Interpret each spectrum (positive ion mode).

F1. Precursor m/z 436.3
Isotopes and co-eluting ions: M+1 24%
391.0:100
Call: Best ion formula, uncertain: C26H46NO4+. The call may need more than this one scan. It comes off at 353 s. Energy setting: 35.

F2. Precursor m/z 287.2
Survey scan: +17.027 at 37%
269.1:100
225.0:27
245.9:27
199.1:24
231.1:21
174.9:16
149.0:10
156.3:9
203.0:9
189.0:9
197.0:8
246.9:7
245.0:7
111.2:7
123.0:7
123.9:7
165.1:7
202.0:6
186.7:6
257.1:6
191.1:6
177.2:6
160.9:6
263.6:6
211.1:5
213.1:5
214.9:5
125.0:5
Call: Best ion formula, uncertain: C16H31O4+. The call may need more than this one scan. It comes off at 354 s. Energy setting: 35.

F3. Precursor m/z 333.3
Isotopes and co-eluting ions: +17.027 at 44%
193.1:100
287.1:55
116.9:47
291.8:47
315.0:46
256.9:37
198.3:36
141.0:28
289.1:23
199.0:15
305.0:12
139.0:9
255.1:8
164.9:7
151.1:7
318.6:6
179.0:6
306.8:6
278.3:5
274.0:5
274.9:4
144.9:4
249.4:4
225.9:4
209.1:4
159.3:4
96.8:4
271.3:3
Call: Best ion formula, uncertain: C19H41O4+. The call may need more than this one scan. It comes off at 360 s. Energy setting: 35.

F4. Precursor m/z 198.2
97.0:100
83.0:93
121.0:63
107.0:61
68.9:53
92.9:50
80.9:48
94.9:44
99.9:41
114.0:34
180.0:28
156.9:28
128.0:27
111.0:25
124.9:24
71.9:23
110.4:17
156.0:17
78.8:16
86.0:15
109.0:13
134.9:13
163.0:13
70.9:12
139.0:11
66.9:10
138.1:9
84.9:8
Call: Best ion formula, uncertain: C12H24NO+. The call may need more than this one scan. It comes off at 367 s. Energy setting: 35.

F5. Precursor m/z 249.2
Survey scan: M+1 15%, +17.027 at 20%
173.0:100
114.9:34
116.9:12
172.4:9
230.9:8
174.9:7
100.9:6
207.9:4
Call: Best ion formula, uncertain: C13H29O4+. The call may need more than this one scan. It comes off at 374 s. Energy setting: 35.

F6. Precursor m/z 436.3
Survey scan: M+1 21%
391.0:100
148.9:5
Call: Best ion formula, uncertain: C26H46NO4+. The call may need more than this one scan. It comes off at 374 s. Energy setting: 35.

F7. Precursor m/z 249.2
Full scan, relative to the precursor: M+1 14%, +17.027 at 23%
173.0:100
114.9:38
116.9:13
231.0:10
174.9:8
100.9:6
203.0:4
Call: Best ion formula, uncertain: C13H29O4+. The call may need more than this one scan. It comes off at 377 s. Energy setting: 35.

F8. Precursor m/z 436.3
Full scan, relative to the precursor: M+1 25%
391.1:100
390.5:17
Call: Best ion formula, uncertain: C26H46NO4+. The call may need more than this one scan. It comes off at 377 s. Energy setting: 35.

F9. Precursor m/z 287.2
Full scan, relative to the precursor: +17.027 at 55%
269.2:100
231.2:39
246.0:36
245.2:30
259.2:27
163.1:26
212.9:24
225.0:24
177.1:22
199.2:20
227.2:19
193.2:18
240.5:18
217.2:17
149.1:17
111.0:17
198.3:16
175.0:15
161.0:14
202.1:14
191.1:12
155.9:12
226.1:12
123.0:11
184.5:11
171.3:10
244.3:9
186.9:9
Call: Best ion formula, uncertain: C16H31O4+. The call may need more than this one scan. It comes off at 384 s. Energy setting: 35.

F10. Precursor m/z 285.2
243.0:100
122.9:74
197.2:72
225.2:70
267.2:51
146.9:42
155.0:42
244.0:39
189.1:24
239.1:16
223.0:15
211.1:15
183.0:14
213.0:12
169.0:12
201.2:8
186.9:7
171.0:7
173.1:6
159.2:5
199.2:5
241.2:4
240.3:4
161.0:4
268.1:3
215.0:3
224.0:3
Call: Best ion formula, uncertain: C20H29O+. The call may need more than this one scan. It comes off at 390 s. Energy setting: 35.

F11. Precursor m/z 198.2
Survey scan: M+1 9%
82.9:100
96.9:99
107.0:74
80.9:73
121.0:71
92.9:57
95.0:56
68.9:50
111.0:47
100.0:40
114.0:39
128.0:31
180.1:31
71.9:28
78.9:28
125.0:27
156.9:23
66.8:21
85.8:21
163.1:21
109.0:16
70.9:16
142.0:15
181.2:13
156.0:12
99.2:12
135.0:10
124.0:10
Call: Best ion formula, uncertain: C12H24NO+. The call may need more than this one scan. It comes off at 399 s. Energy setting: 35.

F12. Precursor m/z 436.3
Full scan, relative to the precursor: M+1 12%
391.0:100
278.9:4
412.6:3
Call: Best ion formula, uncertain: C26H46NO4+. The call may need more than this one scan. It comes off at 402 s. Energy setting: 35.

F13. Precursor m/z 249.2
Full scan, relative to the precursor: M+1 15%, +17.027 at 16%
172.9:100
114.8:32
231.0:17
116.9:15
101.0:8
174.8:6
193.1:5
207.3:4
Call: Best ion formula, uncertain: C13H29O4+. The call may need more than this one scan. It comes off at 406 s. Energy setting: 35.

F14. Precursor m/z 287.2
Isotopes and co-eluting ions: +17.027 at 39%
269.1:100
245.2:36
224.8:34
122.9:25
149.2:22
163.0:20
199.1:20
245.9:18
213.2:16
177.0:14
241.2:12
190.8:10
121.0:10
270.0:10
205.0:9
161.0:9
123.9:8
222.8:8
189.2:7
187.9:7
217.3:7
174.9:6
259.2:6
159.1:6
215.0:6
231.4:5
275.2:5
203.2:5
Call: Best ion formula, uncertain: C16H31O4+. The call may need more than this one scan. It comes off at 407 s. Energy setting: 35.

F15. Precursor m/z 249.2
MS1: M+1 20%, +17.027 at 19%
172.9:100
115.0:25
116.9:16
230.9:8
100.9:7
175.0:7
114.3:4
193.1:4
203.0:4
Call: Best ion formula, uncertain: C13H29O4+. The call may need more than this one scan. It comes off at 409 s. Energy setting: 35.

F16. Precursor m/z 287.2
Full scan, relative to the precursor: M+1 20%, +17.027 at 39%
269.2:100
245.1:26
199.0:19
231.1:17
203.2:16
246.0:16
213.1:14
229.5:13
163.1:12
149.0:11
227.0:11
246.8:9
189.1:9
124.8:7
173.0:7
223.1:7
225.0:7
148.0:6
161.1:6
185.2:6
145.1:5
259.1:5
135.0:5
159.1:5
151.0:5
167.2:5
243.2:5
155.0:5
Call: Best ion formula, uncertain: C16H31O4+. The call may need more than this one scan. It comes off at 409 s. Energy setting: 35.

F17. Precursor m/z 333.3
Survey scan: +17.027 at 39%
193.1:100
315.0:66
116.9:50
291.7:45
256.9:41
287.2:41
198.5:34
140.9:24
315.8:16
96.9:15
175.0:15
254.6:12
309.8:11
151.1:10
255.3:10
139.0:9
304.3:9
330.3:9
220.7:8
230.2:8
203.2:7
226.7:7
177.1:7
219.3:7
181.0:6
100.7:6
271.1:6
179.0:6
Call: Best ion formula, uncertain: C19H41O4+. The call may need more than this one scan. It comes off at 413 s. Energy setting: 35.

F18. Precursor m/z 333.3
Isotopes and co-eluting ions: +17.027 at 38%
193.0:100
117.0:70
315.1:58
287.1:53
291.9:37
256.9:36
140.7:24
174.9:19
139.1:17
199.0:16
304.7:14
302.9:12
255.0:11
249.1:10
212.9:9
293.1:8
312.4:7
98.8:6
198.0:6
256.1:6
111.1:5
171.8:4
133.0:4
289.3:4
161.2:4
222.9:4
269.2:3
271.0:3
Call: Best ion formula, uncertain: C19H41O4+. The call may need more than this one scan. It comes off at 416 s. Energy setting: 35.

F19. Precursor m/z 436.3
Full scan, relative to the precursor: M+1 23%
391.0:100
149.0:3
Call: Best ion formula, uncertain: C26H46NO4+. The call may need more than this one scan. It comes off at 430 s. Energy setting: 35.

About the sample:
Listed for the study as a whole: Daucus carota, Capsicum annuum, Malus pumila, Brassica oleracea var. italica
Instrument: LTQ-FT (Thermo Fisher Scientific)
Sample: tissue: root; organism: Daucus carota; isolate: KDRI2022_SE62_KP003
Study: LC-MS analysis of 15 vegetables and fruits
